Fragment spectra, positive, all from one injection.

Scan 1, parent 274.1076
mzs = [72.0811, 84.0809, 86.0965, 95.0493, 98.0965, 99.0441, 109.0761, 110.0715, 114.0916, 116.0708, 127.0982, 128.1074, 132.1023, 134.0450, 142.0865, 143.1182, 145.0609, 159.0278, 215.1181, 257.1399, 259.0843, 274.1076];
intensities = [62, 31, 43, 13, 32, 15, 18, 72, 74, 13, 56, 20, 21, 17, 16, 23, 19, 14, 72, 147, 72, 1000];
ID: By mass alone: 143.1182 C7H15N2O+, 132.1023 C6H14NO2+, 127.0982 C5H11N4+, 110.0715 C5H8N3+, 109.0761 C6H9N2+, 86.0965 C5H12N+, 84.0809 C5H10N+, 72.0811 C4H10N+. Commonly read as 110.0715 (histidine immonium), 86.0965 (leucine or isoleucine immonium), 84.0809 (lysine or pipecolate immonium), though other structures fit. No formula scored well. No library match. Retention 0.8 min.

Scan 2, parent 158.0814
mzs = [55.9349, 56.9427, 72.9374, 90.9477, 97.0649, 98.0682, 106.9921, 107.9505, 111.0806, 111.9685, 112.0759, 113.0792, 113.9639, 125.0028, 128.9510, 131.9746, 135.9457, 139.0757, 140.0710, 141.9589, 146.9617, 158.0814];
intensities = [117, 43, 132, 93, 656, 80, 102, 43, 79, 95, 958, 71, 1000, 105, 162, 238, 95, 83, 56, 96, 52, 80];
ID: Neutral losses: CH2O2 to 112.0759. Likely formula C7H11NO3 ([M+H]+, ion C7H12NO3+). Much of the strong signal is not assigned to this ion. Retention 0.9 min.

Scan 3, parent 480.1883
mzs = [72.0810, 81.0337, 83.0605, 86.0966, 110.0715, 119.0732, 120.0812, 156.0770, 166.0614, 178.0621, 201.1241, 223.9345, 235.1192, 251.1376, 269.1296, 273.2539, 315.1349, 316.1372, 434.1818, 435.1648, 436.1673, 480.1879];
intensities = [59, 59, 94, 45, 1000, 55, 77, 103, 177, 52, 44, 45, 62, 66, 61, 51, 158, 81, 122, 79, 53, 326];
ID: Neutral losses: CH2O2 to 434.1818. Likely formula C24H25N5O6 ([M+H]+, ion C24H26N5O6+). Likely class: Carboxylic acids and derivatives. Retention 0.9 min.
Possible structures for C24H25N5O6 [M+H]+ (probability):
- NC1Cc2ccc(O)c(c2)Oc2ccc(cc2)CC(C(=O)O)NC(=O)C(Cc2cnc[nH]2)NC1=O (in silico): 12%
- something else: 88%

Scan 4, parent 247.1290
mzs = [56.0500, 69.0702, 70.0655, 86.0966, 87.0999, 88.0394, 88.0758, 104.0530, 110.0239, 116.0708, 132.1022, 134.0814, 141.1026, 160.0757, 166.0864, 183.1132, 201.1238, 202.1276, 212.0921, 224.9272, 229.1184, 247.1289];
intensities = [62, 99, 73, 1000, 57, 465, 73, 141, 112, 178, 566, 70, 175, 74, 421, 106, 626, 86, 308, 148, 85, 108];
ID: Neutral losses: H2O + NH3 to 212.0921, CH2O2 to 201.1238, CH2O2 + H2O to 183.1132. Likely formula C10H18N2O5 ([M+H]+, ion C10H19N2O5+). Likely class: Carboxylic acids and derivatives. Retention 0.9 min.
Possible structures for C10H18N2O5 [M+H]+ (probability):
- aspartylleucine, CC(C)CC(NC(=O)C(N)CC(=O)O)C(=O)O: 30%
- Asp-Ile, CCC(C)C(NC(=O)C(N)CC(=O)O)C(=O)O: 23%
- something else: 47%

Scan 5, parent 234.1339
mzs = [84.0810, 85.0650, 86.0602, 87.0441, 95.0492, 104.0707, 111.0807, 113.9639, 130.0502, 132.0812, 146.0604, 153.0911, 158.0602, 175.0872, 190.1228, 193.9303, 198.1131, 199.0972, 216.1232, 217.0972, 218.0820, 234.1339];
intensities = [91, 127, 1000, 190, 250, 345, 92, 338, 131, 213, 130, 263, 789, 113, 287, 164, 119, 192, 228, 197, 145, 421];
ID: Neutral losses: H2O to 216.1232, H2O + NH3 to 199.0972, 2 H2O to 198.1131. Tentatively Hopantenic acid, CC(C)(CO)C(O)C(=O)NCCCC(=O)O or a related isomer (C10H19NO5, [M+H]+). Retention 1.1 min.
Possible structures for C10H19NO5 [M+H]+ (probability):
- Hopantenic acid, CC(C)(CO)C(O)C(=O)NCCCC(=O)O: 25%
- something else: 75%

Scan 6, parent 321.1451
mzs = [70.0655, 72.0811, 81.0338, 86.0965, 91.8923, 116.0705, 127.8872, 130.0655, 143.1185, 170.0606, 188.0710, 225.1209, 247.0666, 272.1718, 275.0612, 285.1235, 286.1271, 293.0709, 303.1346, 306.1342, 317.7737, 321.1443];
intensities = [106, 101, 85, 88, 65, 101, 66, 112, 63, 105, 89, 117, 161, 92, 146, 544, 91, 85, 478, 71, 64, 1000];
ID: Neutral losses: H2O to 303.1346, 2 H2O to 285.1235. Best ion formula, uncertain: C16H21N2O5+. Retention 1.1 min.

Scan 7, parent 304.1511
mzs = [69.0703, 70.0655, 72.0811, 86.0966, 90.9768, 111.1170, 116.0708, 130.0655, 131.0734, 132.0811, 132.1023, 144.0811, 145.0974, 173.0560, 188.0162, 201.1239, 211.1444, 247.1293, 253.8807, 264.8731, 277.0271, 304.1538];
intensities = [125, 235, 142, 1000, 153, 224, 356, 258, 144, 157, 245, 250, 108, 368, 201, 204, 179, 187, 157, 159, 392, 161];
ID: Likely formula C12H21N3O6 ([M+H]+, ion C12H22N3O6+). This scan alone may not settle the call. Retention 1.2 min.
Possible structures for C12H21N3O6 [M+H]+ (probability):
- Gly-Asp-Leu, CC(C)CC(NC(=O)C(CC(=O)O)NC(=O)CN)C(=O)O: 8%
- Gly-Asp-Ile, CCC(C)C(NC(=O)C(CC(=O)O)NC(=O)CN)C(=O)O: 8%
- something else: 84%

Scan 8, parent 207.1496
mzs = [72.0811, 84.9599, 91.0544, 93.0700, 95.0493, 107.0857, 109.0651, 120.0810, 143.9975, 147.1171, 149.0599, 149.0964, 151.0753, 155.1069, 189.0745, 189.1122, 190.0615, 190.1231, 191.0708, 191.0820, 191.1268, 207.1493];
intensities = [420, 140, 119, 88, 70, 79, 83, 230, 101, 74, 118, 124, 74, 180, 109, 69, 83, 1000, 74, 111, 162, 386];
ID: Neutral losses: NH3 to 190.1231. Likely formula C12H18N2O ([M+H]+, ion C12H19N2O+). Likely class: Benzene and substituted derivatives. This scan alone may not settle the call. Retention 1.2 min.
Possible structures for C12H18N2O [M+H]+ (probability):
- N-(4-aminobutyl)-2-phenylacetamide, NCCCCNC(=O)Cc1ccccc1 (in silico): 20%
- something else: 80%

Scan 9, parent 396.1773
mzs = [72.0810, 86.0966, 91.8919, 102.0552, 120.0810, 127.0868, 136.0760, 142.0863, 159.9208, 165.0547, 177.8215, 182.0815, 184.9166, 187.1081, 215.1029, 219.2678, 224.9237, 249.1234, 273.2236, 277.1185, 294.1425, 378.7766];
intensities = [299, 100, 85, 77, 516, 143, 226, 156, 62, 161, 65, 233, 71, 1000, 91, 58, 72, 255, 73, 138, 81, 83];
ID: Tentatively Asp-Val-Tyr, CC(C)C(NC(=O)C(N)CC(=O)O)C(=O)NC(Cc1ccc(O)cc1)C(=O)O or a related isomer (C18H25N3O7, [M+H]+). Likely class: Polypeptides. Retention 1.4 min.
Possible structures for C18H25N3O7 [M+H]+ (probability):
- Asp-Val-Tyr, CC(C)C(NC(=O)C(N)CC(=O)O)C(=O)NC(Cc1ccc(O)cc1)C(=O)O: 58%
- Val-Asp-Tyr, CC(C)C(N)C(=O)NC(CC(=O)O)C(=O)NC(Cc1ccc(O)cc1)C(=O)O: 6%
- something else: 36%

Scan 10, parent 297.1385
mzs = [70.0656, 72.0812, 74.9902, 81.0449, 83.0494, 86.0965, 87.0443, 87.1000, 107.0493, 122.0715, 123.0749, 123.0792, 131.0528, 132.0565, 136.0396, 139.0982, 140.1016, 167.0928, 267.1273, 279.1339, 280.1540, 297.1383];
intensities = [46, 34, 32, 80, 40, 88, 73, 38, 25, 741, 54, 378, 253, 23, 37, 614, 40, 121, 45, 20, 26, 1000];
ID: By mass alone: 167.0928 C7H11N4O+, 139.0982 C6H11N4+, 122.0715 C6H8N3+, 87.0443 C4H7O2+, 86.0965 C5H12N+, 83.0494 C5H7O+, 81.0449 C4H5N2+, 70.0656 C4H8N+. Tentative formulas, best first: C13H21N4O2S+, score 0.40. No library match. Retention 1.4 min.

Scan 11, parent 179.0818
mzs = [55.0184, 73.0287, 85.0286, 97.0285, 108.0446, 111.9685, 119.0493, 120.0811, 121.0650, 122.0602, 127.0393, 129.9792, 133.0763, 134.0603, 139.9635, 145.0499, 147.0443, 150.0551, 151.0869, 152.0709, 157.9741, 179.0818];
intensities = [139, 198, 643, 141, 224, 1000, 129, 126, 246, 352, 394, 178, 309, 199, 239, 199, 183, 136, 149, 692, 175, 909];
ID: Neutral losses: HCN to 152.0709, CO to 151.0869, CH3NO to 134.0603, CH2O2 to 133.0763. By mass alone: 152.0709 C8H10NO2+, 151.0869 C8H11N2O+, 133.0763 C8H9N2+, 122.0602 C7H8NO+, 121.0650 C8H9O+, 108.0446 C6H6NO+, 85.0286 C4H5O2+, 73.0287 C3H5O2+. No formula scored well. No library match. Retention 1.7 min.

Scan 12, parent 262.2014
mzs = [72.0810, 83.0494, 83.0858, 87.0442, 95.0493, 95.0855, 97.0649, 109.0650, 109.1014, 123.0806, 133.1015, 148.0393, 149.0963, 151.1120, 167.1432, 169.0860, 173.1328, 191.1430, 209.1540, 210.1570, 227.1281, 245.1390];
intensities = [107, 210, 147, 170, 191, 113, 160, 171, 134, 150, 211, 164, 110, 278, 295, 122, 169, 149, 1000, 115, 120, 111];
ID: Best ion formula, uncertain: C13H28NO4+. Retention 1.9 min.

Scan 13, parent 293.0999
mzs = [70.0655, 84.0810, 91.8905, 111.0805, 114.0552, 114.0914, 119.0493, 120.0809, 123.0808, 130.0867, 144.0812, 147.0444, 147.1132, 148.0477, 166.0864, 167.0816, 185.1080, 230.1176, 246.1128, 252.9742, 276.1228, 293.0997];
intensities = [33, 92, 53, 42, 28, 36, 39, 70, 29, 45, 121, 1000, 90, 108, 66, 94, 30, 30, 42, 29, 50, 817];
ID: Best ion formula, uncertain: C13H18NaO6+. This ion alone may not settle the call. Retention 2.0 min.

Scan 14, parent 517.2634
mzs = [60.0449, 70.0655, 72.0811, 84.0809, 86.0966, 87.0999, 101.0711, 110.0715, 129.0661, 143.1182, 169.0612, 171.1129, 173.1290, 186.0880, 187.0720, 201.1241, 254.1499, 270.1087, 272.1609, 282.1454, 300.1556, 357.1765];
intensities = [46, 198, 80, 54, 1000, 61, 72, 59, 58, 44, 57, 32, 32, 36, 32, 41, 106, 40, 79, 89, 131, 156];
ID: Best ion formula, uncertain: C21H37N6O9+. The call may need more than this one scan. Retention 2.2 min.

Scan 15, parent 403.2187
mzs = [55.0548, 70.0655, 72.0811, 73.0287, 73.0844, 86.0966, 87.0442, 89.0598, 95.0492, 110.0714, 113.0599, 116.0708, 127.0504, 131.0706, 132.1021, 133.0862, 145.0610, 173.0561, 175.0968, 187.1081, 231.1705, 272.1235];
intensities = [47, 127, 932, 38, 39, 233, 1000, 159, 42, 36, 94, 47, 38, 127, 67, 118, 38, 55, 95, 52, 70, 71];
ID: By mass alone: 133.0862 C6H13O3+, 131.0706 C6H11O3+, 113.0599 C6H9O2+, 89.0598 C4H9O2+, 87.0442 C4H7O2+, 86.0966 C5H12N+, 72.0811 C4H10N+, 70.0655 C4H8N+. Commonly read as 89.0598 (polyethylene glycol unit), 86.0966 (leucine or isoleucine immonium), though other structures fit. Tentative formulas, best first: C17H31N4O7+, score 0.27. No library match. Retention 2.3 min.

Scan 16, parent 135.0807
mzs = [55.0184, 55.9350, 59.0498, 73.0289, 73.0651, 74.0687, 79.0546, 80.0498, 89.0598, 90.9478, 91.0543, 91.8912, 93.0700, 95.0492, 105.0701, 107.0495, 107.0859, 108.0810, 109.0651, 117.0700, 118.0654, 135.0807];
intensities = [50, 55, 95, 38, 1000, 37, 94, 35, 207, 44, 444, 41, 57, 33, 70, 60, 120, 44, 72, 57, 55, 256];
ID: Neutral losses: CO to 107.0859. Composition C9H11O+; not identified further. Retention 2.3 min.

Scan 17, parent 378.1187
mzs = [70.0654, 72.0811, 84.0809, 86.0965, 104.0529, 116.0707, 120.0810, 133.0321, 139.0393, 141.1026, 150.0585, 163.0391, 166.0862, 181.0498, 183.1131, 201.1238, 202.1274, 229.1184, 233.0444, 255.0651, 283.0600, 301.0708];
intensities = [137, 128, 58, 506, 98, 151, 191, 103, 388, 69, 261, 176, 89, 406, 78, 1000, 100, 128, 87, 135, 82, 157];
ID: Composition C18H20NO8+; not identified further. Retention 2.3 min.

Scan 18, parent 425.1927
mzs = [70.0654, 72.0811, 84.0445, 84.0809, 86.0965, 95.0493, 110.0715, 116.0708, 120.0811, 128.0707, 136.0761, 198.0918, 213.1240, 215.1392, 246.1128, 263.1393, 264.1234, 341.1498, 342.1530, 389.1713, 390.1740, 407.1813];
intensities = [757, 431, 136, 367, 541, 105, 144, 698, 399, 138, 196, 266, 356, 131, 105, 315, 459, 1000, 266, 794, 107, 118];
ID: Neutral losses: H2O to 407.1813, 2 H2O to 389.1713, C6H10O5 to 263.1393. Likely formula C20H28N2O8 ([M+H]+, ion C20H29N2O8+). Likely class: Carboxylic acids and derivatives. Retention 2.4 min.
Possible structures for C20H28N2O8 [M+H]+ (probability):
- O=C(CNC(Cc1ccccc1)C(=O)N1CCCC1C(=O)O)C(O)C(O)C(O)CO (in silico): 12%
- O=C(O)C1CCCN1C(=O)C(Cc1ccccc1)NCC1(O)OC(CO)C(O)C1O (in silico): 4%
- something else: 84%

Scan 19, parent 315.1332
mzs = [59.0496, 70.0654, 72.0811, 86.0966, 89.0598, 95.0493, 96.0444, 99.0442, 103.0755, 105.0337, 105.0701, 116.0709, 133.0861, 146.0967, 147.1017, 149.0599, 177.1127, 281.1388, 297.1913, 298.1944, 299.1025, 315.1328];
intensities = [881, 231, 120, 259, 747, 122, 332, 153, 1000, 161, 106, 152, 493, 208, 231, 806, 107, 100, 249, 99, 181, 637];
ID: Likely formula C17H18N2O4 ([M+H]+, ion C17H19N2O4+). This scan alone may not settle the call. Retention 2.4 min.

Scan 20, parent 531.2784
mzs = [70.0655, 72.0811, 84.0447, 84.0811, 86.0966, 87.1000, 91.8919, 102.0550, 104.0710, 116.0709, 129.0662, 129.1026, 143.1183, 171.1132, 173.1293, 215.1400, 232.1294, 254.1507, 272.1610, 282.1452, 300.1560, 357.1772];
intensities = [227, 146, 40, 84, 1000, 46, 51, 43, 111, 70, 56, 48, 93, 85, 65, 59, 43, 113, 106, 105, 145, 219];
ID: Best ion formula, uncertain: C22H39N6O9+. The call may need more than this one scan. Retention 2.5 min.

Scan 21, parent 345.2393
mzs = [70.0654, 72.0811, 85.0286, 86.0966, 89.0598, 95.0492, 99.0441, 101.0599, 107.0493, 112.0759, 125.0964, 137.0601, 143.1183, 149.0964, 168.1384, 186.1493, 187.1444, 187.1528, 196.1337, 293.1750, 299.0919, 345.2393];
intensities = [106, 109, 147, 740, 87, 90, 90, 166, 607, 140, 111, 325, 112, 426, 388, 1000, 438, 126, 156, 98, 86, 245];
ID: Likely formula C17H32N2O5 ([M+H]+, ion C17H33N2O5+). Likely class: Carboxylic acids and derivatives. Retention 2.6 min.

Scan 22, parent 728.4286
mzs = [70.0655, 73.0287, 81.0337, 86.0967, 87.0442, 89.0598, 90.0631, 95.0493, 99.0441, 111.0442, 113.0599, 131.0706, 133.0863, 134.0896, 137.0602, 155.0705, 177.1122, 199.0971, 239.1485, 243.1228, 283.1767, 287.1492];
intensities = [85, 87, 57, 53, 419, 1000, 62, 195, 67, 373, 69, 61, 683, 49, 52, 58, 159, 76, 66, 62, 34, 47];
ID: By mass alone: 133.0863 C6H13O3+, 113.0599 C6H9O2+, 111.0442 C6H7O2+, 95.0493 C6H7O+, 89.0598 C4H9O2+, 87.0442 C4H7O2+, 73.0287 C3H5O2+, 70.0655 C4H8N+. Commonly read as 133.0863 (polyethylene glycol unit), 89.0598 (polyethylene glycol unit), though other structures fit. No formula scored well. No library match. Retention 2.6 min.

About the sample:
Source: Homo sapiens
Instrument: Q Exactive
Study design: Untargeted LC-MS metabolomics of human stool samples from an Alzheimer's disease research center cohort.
This injection: material: stool
Project: U19 Stanford ADRC Samples
